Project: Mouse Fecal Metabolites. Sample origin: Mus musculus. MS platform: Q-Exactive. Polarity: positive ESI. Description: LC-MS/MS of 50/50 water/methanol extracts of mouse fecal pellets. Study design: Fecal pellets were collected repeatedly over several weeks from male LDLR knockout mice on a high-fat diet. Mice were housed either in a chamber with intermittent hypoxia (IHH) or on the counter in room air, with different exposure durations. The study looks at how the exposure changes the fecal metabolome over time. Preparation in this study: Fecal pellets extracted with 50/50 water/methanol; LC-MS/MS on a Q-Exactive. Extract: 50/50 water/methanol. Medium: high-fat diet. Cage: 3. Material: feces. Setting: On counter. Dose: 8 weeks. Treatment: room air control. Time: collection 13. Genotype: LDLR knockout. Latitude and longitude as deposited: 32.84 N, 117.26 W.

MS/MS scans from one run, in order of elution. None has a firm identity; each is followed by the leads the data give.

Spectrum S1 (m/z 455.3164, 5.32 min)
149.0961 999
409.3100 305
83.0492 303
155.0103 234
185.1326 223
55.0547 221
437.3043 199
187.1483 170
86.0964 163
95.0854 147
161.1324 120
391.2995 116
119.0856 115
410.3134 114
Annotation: Mass differences fit H2O to 437.3043, CH2O2 to 409.3100, CH2O2 + H2O to 391.2995. Fragments with one fitting formula: 161.1324 C12H17+, 119.0856 C9H11+, 95.0854 C7H11+, 86.0964 C5H12N+, 55.0547 C4H7+. Commonly read as 86.0964 (leucine or isoleucine immonium), though other structures fit. No confident formula. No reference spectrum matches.

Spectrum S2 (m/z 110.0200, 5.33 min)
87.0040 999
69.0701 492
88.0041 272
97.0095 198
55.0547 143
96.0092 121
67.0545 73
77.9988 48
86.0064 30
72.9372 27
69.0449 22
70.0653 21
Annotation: Probably not a sample metabolite as such: magnesium adduct ion, MgC2H4N3O+. This scan alone may not settle the call. (p = 0.89)

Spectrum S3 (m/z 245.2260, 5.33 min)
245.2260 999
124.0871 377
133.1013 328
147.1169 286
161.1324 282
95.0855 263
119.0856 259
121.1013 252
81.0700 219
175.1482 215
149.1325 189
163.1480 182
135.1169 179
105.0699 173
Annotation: Ion formula C18H29+; adduct and structure open. (p = 1.00).
Possible structures for C18H30O [M+H-H2O]+ (probability): octadeca-7,9,12,15-tetraen-6-ol, CCC=CCC=CCC=CC=CC(O)CCCCC 44%; octadeca-3,6,10,12-tetraen-9-ol, CCC=CCC=CCC(O)C=CC=CCCCCC 6%; octadeca-4,6,9,12-tetraen-3-ol, CCCCCC=CCC=CCC=CC=CC(O)CC 4%; not listed 46%
Peak formulas, by exact mass: 245.2260: precursor; 175.1482: C13H19+ (loss of C5H10); 163.1480: C12H19+ (loss of C6H10); 161.1324: C12H17+ (loss of C6H12); 149.1325: C11H17+ (loss of C7H12); 147.1169: C11H15+ (loss of C7H14); 135.1169: C10H15+; 133.1013: C10H13+; 121.1013: C9H13+; 119.0856: C9H11+; 105.0699: C8H9+; 95.0855: C7H11+; 81.0700: C6H9+

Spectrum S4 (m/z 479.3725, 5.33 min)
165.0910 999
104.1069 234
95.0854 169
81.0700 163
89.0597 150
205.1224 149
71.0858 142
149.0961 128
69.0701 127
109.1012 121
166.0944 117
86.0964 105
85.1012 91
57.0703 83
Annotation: Fragments with one fitting formula: 109.1012 C8H13+, 104.1069 C5H14NO+, 95.0854 C7H11+, 89.0597 C4H9O2+, 86.0964 C5H12N+, 85.1012 C6H13+, 81.0700 C6H9+, 71.0858 C5H11+, 69.0701 C5H9+, 57.0703 C4H9+. Commonly read as 104.1069 (choline), 89.0597 (polyethylene glycol unit), though other structures fit. No confident formula. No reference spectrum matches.

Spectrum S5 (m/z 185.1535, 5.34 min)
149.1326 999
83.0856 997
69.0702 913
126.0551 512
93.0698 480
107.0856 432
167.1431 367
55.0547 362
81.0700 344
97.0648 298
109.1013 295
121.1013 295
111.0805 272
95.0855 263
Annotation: Likely delta-Undecalactone, CCCCCCC1CCCC(=O)O1 or a close isomer (C11H20O2, [M+H]+). (p = 0.79).
Possible structures (probability): delta-Undecalactone, CCCCCCC1CCCC(=O)O1 as [M+H]+ 21%; 11-hydroxyundecanoic acid, O=C(O)CCCCCCCCCCO as [M+H-H2O]+ 6%; CCCCCCC1(C)CCC(=O)O1 as [M+H]+ 4%; not listed 69%
Peak formulas, by exact mass: 167.1431: C11H19O+ (loss of H2O); 149.1326: C11H17+ (loss of 2 H2O); 121.1013: C9H13+ (loss of C2H8O2); 111.0805: C7H11O+ (loss of C4H10O); 109.1013: C8H13+ (loss of C3H8O2); 107.0856: C8H11+ (loss of C3H10O2); 97.0648: C6H9O+ (loss of C5H12O); 95.0855: C7H11+ (loss of C4H10O2); 93.0698: C7H9+ (loss of C4H12O2); 83.0856: C6H11+; 81.0700: C6H9+; 69.0702: C5H9+; 55.0547: C4H7+

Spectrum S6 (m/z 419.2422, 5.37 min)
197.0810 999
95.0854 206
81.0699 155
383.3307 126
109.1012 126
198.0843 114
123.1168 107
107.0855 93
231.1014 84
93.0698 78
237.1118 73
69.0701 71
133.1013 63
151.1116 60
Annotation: C24H35O6+; most likely C24H34O6 as [M+H]+. No structure assigned. Likely class: Prenol lipids. (p = 0.73).
Peak formulas, by exact mass: 237.1118: C13H17O4+; 231.1014: C14H15O3+; 197.0810: C10H13O4+; 151.1116: C10H15O+; 133.1013: C10H13+; 123.1168: C9H15+; 109.1012: C8H13+; 107.0855: C8H11+; 95.0854: C7H11+; 93.0698: C7H9+; 81.0699: C6H9+; 69.0701: C5H9+

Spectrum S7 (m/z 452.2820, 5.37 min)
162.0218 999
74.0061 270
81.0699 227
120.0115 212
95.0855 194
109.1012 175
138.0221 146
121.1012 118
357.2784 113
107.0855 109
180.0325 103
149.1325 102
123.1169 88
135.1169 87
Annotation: Tentatively CC(=O)NC(CS(=O)CC=C(C)CCC=C(C)CCC=C(C)CCC=C(C)C)C(=O)O (C25H41NO4S, [M+H]+). (p = 0.52).
Possible structures for C25H41NO4S [M+H]+ (probability): CC(=O)NC(CS(=O)CC=C(C)CCC=C(C)CCC=C(C)CCC=C(C)C)C(=O)O 52%; not listed 48%
Peak formulas, by exact mass: 357.2784: C24H37O2+ (loss of CH5NO2S); 180.0325: C5H10NO4S+; 162.0218: C5H8NO3S+; 149.1325: C11H17+; 138.0221: C3H8NO3S+; 135.1169: C10H15+; 123.1169: C9H15+; 121.1012: C9H13+; 120.0115: C3H6NO2S+; 109.1012: C8H13+; 107.0855: C8H11+; 95.0855: C7H11+; 81.0699: C6H9+; 74.0061: C2H4NS+

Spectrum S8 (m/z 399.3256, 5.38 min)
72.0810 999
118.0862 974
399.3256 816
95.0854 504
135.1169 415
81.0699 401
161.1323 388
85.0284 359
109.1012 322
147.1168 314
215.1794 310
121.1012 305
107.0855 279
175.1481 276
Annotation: Ion formula C27H43O2+; adduct and structure open. Likely class: Steroids and steroid derivatives. (p = 0.95).
Possible structures (probability): 3-hydroxy-5-cholestenoic acid, CC(CCCC(C)C1CCC2C3CC=C4CC(O)CCC4(C)C3CCC12C)C(=O)O as [M+H-H2O]+ 11%; 3beta,7beta-Dihydroxy-5beta-cholestan-26-oic acid, CC(CCCC(C)C1CCC2C3C(O)CC4CC(O)CCC4(C)C3CCC12C)C(=O)O as [M+H-2H2O]+ 8%; CC(CCC(O)C(C)C(=O)O)C1CCC2C3CCC4CC(O)CCC4(C)C3CCC12C as [M+H-2H2O]+ 3%; not listed 78%
Peak formulas, by exact mass: 399.3256: precursor; 215.1794: C16H23+; 175.1481: C13H19+; 161.1323: C12H17+; 147.1168: C11H15+; 135.1169: C10H15+; 121.1012: C9H13+; 109.1012: C8H13+; 107.0855: C8H11+; 95.0854: C7H11+; 85.0284: C4H5O2+; 81.0699: C6H9+

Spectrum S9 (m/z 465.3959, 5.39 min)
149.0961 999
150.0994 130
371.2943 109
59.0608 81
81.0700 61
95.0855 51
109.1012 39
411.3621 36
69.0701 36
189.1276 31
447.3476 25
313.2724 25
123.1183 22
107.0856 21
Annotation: Fragments with one fitting formula: 95.0855 C7H11+, 81.0700 C6H9+, 59.0608 C2H7N2+. No confident formula. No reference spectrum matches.

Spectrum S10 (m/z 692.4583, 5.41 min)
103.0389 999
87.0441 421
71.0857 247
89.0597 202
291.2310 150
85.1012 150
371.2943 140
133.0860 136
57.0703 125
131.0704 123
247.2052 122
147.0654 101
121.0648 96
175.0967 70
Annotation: [M+NH4]+ of C35H62O12; a weak lead is CCCCCCCCCc1ccc(OCCOCCOCCOCCOCCOCCOCCOCCOCCOCC(=O)O)cc1 or something close to it. (p = 0.53).
Possible structures for C35H62O12 [M+NH4]+ (probability): CCCCCCCCCc1ccc(OCCOCCOCCOCCOCCOCCOCCOCCOCCOCC(=O)O)cc1 42%; CCC(C)CCC(CC)c1ccc(OCCOCCOCCOCCOCCOCCOCCOCCOCCOCC(=O)O)cc1 6%; not listed 52%
Peak formulas, by exact mass: 371.2943: C25H39O2+; 291.2310: C19H31O2+; 247.2052: C17H27O+; 175.0967: C8H15O4+; 147.0654: C6H11O4+; 133.0860: C6H13O3+; 131.0704: C6H11O3+; 121.0648: C8H9O+; 103.0389: C4H7O3+; 89.0597: C4H9O2+; 87.0441: C4H7O2+; 85.1012: C6H13+; 71.0857: C5H11+; 57.0703: C4H9+

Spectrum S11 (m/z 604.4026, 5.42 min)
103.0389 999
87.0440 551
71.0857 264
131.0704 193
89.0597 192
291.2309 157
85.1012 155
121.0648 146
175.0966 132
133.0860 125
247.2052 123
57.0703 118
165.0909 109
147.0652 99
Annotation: [M+NH4]+ of C31H54O10; a weak lead is CCCCCCCCCc1ccc(OCCOCCOCCOCCOCCOCCOCCOCC(=O)O)cc1 or something close to it. Likely class: Phenol ethers. (p = 0.52).
Possible structures for C31H54O10 [M+NH4]+ (probability): CCCCCCCCCc1ccc(OCCOCCOCCOCCOCCOCCOCCOCC(=O)O)cc1 39%; CCC(C)CCC(CC)c1ccc(OCCOCCOCCOCCOCCOCCOCCOCC(=O)O)cc1 5%; CCCCCCC(C)(C)c1ccc(OCCOCCOCCOCCOCCOCCOCCOCC(=O)O)cc1 (in silico) 3%; not listed 53%
Peak formulas, by exact mass: 291.2309: C19H31O2+; 247.2052: C17H27O+; 175.0966: C8H15O4+; 165.0909: C10H13O2+; 147.0652: C6H11O4+; 133.0860: C6H13O3+; 131.0704: C6H11O3+; 121.0648: C8H9O+; 103.0389: C4H7O3+; 89.0597: C4H9O2+; 87.0440: C4H7O2+; 85.1012: C6H13+; 71.0857: C5H11+; 57.0703: C4H9+

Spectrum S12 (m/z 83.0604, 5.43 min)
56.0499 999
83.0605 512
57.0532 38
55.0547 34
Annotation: C4H7N2+; most likely C4H6N2 as [M+H]+. No structure assigned. (p = 0.83).
Possible structures for C4H6N2 [M+H]+ (probability): Fomepizole, Cc1cn[nH]c1 15%; 4-methylimidazole, Cc1cnc[nH]1 8%; 1-Methylimidazole, Cn1ccnc1 8%; 2-Methylimidazole, Cc1ncc[nH]1 4%; not listed 65%
Peak formulas, by exact mass: 83.0605: precursor; 56.0499: C3H6N+ (loss of HCN)

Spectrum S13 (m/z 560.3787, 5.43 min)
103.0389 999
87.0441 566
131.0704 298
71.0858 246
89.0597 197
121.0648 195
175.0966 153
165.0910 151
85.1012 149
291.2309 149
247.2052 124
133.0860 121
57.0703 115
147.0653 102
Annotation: [M+NH4]+ of C29H50O9; a weak lead is CCCCCCCCCc1ccc(OCCOCCOCCOCCOCCOCCOCC(=O)O)cc1 or something close to it. (p = 0.52).
Possible structures for C29H50O9 [M+NH4]+ (probability): CCCCCCCCCc1ccc(OCCOCCOCCOCCOCCOCCOCC(=O)O)cc1 36%; CCC(C)CCC(CC)c1ccc(OCCOCCOCCOCCOCCOCCOCC(=O)O)cc1 8%; not listed 56%
Peak formulas, by exact mass: 291.2309: C19H31O2+; 247.2052: C17H27O+; 175.0966: C8H15O4+; 165.0910: C10H13O2+; 147.0653: C6H11O4+; 133.0860: C6H13O3+; 131.0704: C6H11O3+; 121.0648: C8H9O+; 103.0389: C4H7O3+; 89.0597: C4H9O2+; 87.0441: C4H7O2+; 85.1012: C6H13+; 71.0858: C5H11+; 57.0703: C4H9+

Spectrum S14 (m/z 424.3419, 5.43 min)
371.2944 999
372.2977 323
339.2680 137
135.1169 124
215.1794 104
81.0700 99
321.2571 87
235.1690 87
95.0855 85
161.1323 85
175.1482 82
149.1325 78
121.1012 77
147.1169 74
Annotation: Likely Methyl Deoxycholate, COC(=O)CCC(C)C1CCC2C3CCC4CC(O)CCC4(C)C3CC(O)C12C or a close isomer (C25H42O4, [M+NH4]+). Likely class: Steroids and steroid derivatives. (p = 0.88).
Possible structures for C25H42O4 [M+NH4]+ (probability): Methyl Deoxycholate, COC(=O)CCC(C)C1CCC2C3CCC4CC(O)CCC4(C)C3CC(O)C12C 39%; COC(=O)CCC(C)C1CCC2C3C(O)CC4CC(O)CCC4(C)C3CCC12C 8%; COC(=O)CCC(C)C1CCC2C3CC(O)C4CC(O)CCC4(C)C3CCC12C 4%; COC(=O)CCC(C)C1CCC2C3CCC4CC(O)CCC4(C)C3C(O)CC12C 3%; not listed 46%
Peak formulas, by exact mass: 371.2944: C25H39O2+ (loss of 2 H2O + NH3); 339.2680: C24H35O+ (loss of CH11NO3); 321.2571: C24H33+; 235.1690: C15H23O2+; 215.1794: C16H23+; 175.1482: C13H19+; 161.1323: C12H17+; 149.1325: C11H17+; 147.1169: C11H15+; 135.1169: C10H15+; 121.1012: C9H13+; 95.0855: C7H11+; 81.0700: C6H9+

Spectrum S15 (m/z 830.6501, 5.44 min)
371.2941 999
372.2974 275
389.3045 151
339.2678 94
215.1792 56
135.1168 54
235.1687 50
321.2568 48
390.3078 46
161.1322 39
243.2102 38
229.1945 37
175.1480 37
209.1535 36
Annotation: Ion formula probably C50H88NO8+. (p = 0.65).
Peak formulas, by exact mass: 389.3045: C25H41O3+; 371.2941: C25H39O2+; 339.2678: C24H35O+; 321.2568: C24H33+; 235.1687: C15H23O2+; 215.1792: C16H23+; 135.1168: C10H15+

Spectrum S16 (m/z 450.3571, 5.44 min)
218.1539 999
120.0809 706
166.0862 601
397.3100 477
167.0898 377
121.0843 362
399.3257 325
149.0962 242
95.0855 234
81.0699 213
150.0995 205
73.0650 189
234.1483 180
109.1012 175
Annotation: Ion formula probably C27H48NO4+. This scan alone may not settle the call. (p = 0.82).
Peak formulas, by exact mass: 397.3100: C27H41O2+ (loss of 2 H2O + NH3); 234.1483: C14H20NO2+; 218.1539: C14H20NO+; 166.0862: C9H12NO2+; 149.0962: C10H13O+; 109.1012: C8H13+; 95.0855: C7H11+; 81.0699: C6H9+; 73.0650: C4H9O+

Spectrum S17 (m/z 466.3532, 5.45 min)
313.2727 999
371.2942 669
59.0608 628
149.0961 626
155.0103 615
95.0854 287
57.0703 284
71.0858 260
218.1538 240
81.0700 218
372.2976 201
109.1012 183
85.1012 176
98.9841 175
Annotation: Ion formula probably C27H48NO5+. (p = 0.70).
Peak formulas, by exact mass: 371.2942: C25H39O2+ (loss of C2H9NO3); 313.2727: C19H37O3+; 218.1538: C14H20NO+; 149.0961: C10H13O+; 109.1012: C8H13+; 95.0854: C7H11+; 85.1012: C6H13+; 81.0700: C6H9+; 71.0858: C5H11+; 57.0703: C4H9+

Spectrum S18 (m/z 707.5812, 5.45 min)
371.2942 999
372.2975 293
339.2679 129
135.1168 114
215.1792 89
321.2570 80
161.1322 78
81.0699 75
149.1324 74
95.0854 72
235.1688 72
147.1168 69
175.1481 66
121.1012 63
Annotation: Ranked ion formulas (unconfirmed): C43H79O7+ (score 0.65, explains 92%). If right, neutral C43H78O7, [M+H]+. Under C43H79O7+: main product ions: 371.2942 C25H39O2+, 339.2679 C24H35O+, 321.2570 C24H33+, 235.1688 C15H23O2+, 215.1792 C16H23+, 175.1481 C13H19+, 161.1322 C12H17+, 149.1324 C11H17+, 147.1168 C11H15+, 135.1168 C10H15+, 121.1012 C9H13+, 95.0854 C7H11+, 81.0699 C6H9+. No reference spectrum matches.

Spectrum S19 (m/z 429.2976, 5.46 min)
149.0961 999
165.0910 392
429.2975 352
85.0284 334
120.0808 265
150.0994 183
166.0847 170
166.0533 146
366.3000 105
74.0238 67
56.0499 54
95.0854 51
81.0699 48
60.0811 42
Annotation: Fragments with one fitting formula: 120.0808 C8H10N+, 95.0854 C7H11+, 85.0284 C4H5O2+, 74.0238 C2H4NO2+, 56.0499 C3H6N+. Commonly read as 120.0808 (phenylalanine immonium), 85.0284 (the acylcarnitine marker), though other structures fit. Ranked ion formulas (unconfirmed): C22H41N2O6+ (score 0.08, explains 95%). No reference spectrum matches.

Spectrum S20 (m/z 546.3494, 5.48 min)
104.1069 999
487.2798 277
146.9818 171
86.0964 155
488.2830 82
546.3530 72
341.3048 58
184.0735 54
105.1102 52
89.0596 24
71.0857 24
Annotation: C26H54NNaO7P+; most likely C26H54NO7P as [M+Na]+. No structure assigned. Likely class: Glycerophospholipids. (p = 0.98).
Peak formulas, by exact mass: 546.3530: precursor; 487.2798: C23H45NaO7P+ (loss of C3H9N); 341.3048: C21H41O3+; 146.9818: C2H5NaO4P+; 104.1069: C5H14NO+; 86.0964: C5H12N+

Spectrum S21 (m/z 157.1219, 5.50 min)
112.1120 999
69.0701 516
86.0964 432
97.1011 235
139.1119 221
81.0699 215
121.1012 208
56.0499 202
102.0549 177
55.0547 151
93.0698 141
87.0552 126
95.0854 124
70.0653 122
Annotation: Mass differences fit H2O to 139.1119, 2 H2O to 121.1012, C2H4O2 to 97.1011. Fragments with one fitting formula: 112.1120 C7H14N+, 97.1011 C7H13+, 95.0854 C7H11+, 87.0552 C3H7N2O+, 86.0964 C5H12N+, 81.0699 C6H9+, 69.0701 C5H9+, 55.0547 C4H7+. Commonly read as 86.0964 (leucine or isoleucine immonium), though other structures fit. No confident formula. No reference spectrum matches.

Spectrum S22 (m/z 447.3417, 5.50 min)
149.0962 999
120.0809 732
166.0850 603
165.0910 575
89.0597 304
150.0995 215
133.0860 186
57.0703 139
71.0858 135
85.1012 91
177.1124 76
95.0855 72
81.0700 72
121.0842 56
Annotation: Fragments with one fitting formula: 120.0809 C8H10N+, 95.0855 C7H11+, 89.0597 C4H9O2+, 85.1012 C6H13+, 81.0700 C6H9+, 71.0858 C5H11+, 57.0703 C4H9+. Commonly read as 120.0809 (phenylalanine immonium), 89.0597 (polyethylene glycol unit), though other structures fit. No confident formula. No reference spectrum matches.

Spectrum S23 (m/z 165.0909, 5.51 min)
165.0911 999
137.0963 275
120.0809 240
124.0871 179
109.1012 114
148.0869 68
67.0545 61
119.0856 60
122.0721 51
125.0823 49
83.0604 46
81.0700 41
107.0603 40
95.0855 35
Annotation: Mass differences fit CO to 137.0963, CH2O2 to 119.0856. Fragments with one fitting formula: 120.0809 C8H10N+, 119.0856 C9H11+, 109.1012 C8H13+, 107.0603 C6H7N2+, 95.0855 C7H11+, 81.0700 C6H9+, 67.0545 C5H7+. Commonly read as 120.0809 (phenylalanine immonium), though other structures fit. No confident formula. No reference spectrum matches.

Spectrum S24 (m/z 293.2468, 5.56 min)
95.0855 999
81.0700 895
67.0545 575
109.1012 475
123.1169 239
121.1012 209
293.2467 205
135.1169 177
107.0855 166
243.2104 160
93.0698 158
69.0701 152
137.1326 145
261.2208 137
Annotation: A weak lead: FA 18:3 methyl ester, C19H32O2, [M+H]+. (p = 0.59).
Peak formulas, by exact mass: 293.2467: precursor; 261.2208: C18H29O+ (loss of CH4O); 243.2104: C18H27+ (loss of CH6O2); 137.1326: C10H17+; 135.1169: C10H15+; 123.1169: C9H15+; 121.1012: C9H13+; 109.1012: C8H13+; 107.0855: C8H11+; 95.0855: C7H11+; 93.0698: C7H9+; 81.0700: C6H9+; 69.0701: C5H9+; 67.0545: C5H7+

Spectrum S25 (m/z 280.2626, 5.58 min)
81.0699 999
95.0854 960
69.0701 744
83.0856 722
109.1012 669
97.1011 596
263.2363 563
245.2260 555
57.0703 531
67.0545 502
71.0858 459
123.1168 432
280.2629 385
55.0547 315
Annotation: A weak lead: FA 18:2 amide, C18H33NO, [M+H]+. (p = 0.66).
Peak formulas, by exact mass: 280.2629: precursor; 263.2363: C18H31O+ (loss of NH3); 245.2260: C18H29+ (loss of H2O + NH3); 123.1168: C9H15+; 109.1012: C8H13+; 97.1011: C7H13+; 95.0854: C7H11+; 83.0856: C6H11+; 81.0699: C6H9+; 71.0858: C5H11+; 69.0701: C5H9+; 67.0545: C5H7+; 57.0703: C4H9+; 55.0547: C4H7+

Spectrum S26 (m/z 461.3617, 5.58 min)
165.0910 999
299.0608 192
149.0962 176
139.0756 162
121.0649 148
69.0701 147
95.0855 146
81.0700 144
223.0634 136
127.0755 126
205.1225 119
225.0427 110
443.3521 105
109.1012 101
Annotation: Ion formula probably C29H49O4+. Likely class: Prenol lipids. (p = 0.78).
Possible structures for C29H48O4 [M+H]+ (probability): 13'-carboxy-alpha-tocopherol, Cc1c(C)c2c(c(C)c1O)CCC(C)(CCCC(C)CCCC(C)CCCC(C)C(=O)O)O2 39%; not listed 61%
Peak formulas, by exact mass: 443.3521: C29H47O3+ (loss of H2O); 205.1225: C13H17O2+; 165.0910: C10H13O2+; 149.0962: C10H13O+; 139.0756: C8H11O2+; 127.0755: C7H11O2+; 121.0649: C8H9O+; 109.1012: C8H13+; 95.0855: C7H11+; 81.0700: C6H9+; 69.0701: C5H9+

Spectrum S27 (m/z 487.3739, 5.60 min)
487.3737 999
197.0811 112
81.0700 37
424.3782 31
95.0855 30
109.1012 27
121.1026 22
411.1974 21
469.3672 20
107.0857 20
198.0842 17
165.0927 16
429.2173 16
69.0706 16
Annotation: Fragments with one fitting formula: 109.1012 C8H13+, 107.0857 C8H11+, 95.0855 C7H11+, 81.0700 C6H9+, 69.0706 C5H9+. No confident formula. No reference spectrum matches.

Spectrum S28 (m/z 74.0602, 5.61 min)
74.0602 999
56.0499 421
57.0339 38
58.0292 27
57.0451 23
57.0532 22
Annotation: C3H8NO+; most likely C3H7NO as [M+H]+. No structure assigned. (p = 0.96).
Possible structures for C3H7NO [M+H]+ (probability): Aminoacetone, CC(=O)CN 42%; Acetone oxime, CC(C)=NO 6%; N-Methylacetamide, CNC(C)=O 3%; 3-Aminopropanal, NCCC=O 3%; not listed 46%
Peak formulas, by exact mass: 74.0602: precursor; 58.0292: C2H4NO+ (loss of CH4); 57.0339: C3H5O+ (loss of NH3); 56.0499: C3H6N+ (loss of H2O)

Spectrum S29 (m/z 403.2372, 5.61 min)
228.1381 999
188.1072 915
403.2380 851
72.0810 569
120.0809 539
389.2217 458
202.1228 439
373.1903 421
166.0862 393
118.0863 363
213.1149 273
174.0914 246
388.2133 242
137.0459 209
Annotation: Ranked ion formulas (unconfirmed): C26H31N2O2+ (score 0.59, explains 96%). If right, neutral C26H30N2O2, [M+H]+. Under C26H31N2O2+: fragments: 389.2217 C25H29N2O2+, 373.1903 C24H25N2O2+, 228.1381 C15H18NO+, 202.1228 C13H16NO+, 188.1072 C12H14NO+, 174.0914 C11H12NO+, 166.0862 C9H12NO2+, 120.0809 C8H10N+, 118.0863 C5H12NO2+, 72.0810 C4H10N+. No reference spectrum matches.
